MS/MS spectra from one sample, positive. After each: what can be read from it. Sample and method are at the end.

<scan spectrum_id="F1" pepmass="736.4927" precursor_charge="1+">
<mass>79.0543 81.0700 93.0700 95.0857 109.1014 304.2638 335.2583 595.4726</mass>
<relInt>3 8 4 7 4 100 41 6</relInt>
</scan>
[M+H]+ of C41H70NO8P; probably LNAPE 36:6|LNAPE 18:3/N-18:3, CCC=CCC=CCC=CCCCCCCCC(=O)NCCOP(=O)(O)OCC(O)COC(=O)CCCCCCCC=CCC=CCC=CCC or a near isomer. Class: Glycerophospholipids. It comes off at 198 s. Collision energy 30.
Structure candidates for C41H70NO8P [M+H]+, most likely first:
LNAPE 36:6|LNAPE 18:3/N-18:3, CCC=CCC=CCC=CCCCCCCCC(=O)NCCOP(=O)(O)OCC(O)COC(=O)CCCCCCCC=CCC=CCC=CCC (79%)
none of these (21%)
Peak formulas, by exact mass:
81.0700 = C6H9+
93.0700 = C7H9+
95.0857 = C7H11+
304.2638 = C20H34NO+
335.2583 = C21H35O3+
595.4726 = C39H63O4+

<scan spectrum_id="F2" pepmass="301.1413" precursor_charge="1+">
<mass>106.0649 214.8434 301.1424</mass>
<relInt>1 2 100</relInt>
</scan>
Composition C16H22NaO4+; not identified further. This ion alone may not settle the call. It comes off at 199 s. Collision energy 30.

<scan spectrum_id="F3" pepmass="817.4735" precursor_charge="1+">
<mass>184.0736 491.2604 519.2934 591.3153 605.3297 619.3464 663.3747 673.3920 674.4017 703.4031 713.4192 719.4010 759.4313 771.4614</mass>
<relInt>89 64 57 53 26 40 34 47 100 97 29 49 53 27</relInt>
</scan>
No formula scored well. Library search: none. It comes off at 202 s. Collision energy 30.

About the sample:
Organism: Arabidopsis thaliana
Mass spectrometer: Thermo Q Exactive HF hybrid Orbitrap
Sample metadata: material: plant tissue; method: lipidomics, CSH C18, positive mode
Study: Arabidopsis Nit1 knockout metabolomics
Repository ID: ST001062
